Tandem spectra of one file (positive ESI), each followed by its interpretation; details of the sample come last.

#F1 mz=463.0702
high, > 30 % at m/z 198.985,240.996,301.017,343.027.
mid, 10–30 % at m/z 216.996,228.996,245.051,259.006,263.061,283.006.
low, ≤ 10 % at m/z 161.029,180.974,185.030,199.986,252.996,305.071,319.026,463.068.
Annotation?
Ranked ion formulas (unconfirmed): C15H20NaO15+ (score 0.20, explains 94%). Precursor loses C6H10O5 to 301.017. RT 0.3 min.

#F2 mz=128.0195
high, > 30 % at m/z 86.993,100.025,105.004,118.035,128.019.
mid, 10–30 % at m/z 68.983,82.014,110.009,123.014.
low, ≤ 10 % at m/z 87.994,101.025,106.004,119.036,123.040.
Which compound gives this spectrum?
Probably not a sample metabolite as such: magnesium adduct ion, MgC3H6NO3+. Confidence 0.73. RT 0.2 min.

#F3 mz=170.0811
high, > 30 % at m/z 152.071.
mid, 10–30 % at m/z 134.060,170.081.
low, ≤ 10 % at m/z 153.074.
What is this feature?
Likely pyridoxine, Cc1ncc(CO)c(CO)c1O (C8H11NO3, [M+H]+). Confidence 0.80. RT 0.4 min.
Peaks:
134.060 C8H8NO+ (2 H2O lost)
152.071 C8H10NO2+ (H2O lost)
170.081 precursor
Ranked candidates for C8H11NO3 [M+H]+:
pyridoxine, Cc1ncc(CO)c(CO)c1O, p=0.80
something else, p=0.20

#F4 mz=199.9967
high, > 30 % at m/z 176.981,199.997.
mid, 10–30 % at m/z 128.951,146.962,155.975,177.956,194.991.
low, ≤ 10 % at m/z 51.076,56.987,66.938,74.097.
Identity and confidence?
Likely inorganic or metal-containing ion. Confidence 0.80. RT 0.1 min.

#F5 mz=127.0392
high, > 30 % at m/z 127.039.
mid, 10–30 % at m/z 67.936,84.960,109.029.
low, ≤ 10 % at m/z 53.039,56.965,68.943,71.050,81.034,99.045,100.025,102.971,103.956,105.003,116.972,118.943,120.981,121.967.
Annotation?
Ion formula probably C6H7O3+. Another ion of the same compound would help confirm this. RT 0.0 min.

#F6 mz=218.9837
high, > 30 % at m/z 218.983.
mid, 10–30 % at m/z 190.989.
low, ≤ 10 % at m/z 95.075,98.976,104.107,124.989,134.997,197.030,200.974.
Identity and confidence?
Likely inorganic or metal-containing ion. This scan alone may not settle the call. Confidence 0.78. RT 0.2 min.

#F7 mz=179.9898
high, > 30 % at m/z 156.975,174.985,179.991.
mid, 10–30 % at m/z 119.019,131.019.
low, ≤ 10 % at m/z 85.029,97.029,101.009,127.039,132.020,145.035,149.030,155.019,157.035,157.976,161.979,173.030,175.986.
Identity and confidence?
Likely inorganic or metal-containing ion. This scan alone may not settle the call. Confidence 0.65. RT 0.2 min.

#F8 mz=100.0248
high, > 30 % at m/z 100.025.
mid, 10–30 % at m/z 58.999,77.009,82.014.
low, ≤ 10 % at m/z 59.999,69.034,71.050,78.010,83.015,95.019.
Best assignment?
Probably not a sample metabolite as such: magnesium adduct ion, MgC2H6NO2+. Confidence 0.88. RT 0.2 min.

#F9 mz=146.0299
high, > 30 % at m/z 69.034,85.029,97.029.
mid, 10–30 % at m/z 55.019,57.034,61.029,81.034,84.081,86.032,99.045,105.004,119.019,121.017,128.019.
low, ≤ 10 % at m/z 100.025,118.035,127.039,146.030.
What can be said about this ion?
Probably not a sample metabolite as such: magnesium adduct ion, MgC3H8NO4+. This scan alone may not settle the call. Confidence 0.94. RT 0.2 min.

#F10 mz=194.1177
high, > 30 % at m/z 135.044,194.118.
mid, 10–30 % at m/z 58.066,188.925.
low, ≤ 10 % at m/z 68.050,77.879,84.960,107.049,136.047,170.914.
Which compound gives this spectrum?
[M]+ of C11H16NO2; a weak lead is (4-carboxyphenyl)methyl-trimethylazanium, C[N+](C)(C)Cc1ccc(C(=O)O)cc1 or something close to it. Class: Benzene and substituted derivatives. Confidence 0.51. RT 0.0 min.
Peaks:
58.066 C3H8N+
135.044 C8H7O2+ (C3H9N lost)
194.118 precursor
Ranked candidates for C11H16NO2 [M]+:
(4-carboxyphenyl)methyl-trimethylazanium, C[N+](C)(C)Cc1ccc(C(=O)O)cc1, p=0.39
(3-carboxyphenyl)methyl-trimethylazanium, C[N+](C)(C)Cc1cccc(C(=O)O)c1, p=0.03
something else, p=0.58

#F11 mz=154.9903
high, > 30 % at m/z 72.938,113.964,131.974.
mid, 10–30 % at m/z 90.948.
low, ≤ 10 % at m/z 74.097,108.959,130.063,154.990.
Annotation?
Likely inorganic or metal-containing ion. Confidence 0.80. RT 0.1 min.

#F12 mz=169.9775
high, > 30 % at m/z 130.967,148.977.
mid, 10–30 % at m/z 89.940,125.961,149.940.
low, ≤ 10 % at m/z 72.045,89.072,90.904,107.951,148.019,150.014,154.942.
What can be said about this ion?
Likely inorganic or metal-containing ion. Confidence 0.80. RT 0.1 min.

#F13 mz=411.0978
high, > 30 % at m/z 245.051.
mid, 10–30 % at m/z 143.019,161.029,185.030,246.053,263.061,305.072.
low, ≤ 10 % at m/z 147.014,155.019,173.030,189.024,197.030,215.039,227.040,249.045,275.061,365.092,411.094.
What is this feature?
Ranked ion formulas (unconfirmed): C16H19N4O7S+ (score 0.18, explains 100%). RT 0.3 min.

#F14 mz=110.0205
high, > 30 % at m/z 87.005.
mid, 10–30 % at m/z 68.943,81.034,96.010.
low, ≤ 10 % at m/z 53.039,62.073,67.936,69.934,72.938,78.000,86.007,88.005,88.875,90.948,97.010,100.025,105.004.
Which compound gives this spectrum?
Probably not a sample metabolite as such: magnesium adduct ion, MgC2H4N3O+. This scan alone may not settle the call. Confidence 0.90. RT 0.2 min.

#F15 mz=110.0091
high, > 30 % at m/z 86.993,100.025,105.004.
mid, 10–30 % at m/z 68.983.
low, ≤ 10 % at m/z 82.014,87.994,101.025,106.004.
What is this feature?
Probably not a sample metabolite as such: magnesium adduct ion, MgC3H4NO2+. Confidence 0.96. RT 0.2 min.

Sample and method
Instrument: Q Exactive
This injection: extract: methanol-water methanol-water (1:1); method: C18 reverse phase, positive mode, Q Exactive; run type: medium control; strain: Sprague Dawley
Study: ONR Primary - Stool and Plasma
Tags: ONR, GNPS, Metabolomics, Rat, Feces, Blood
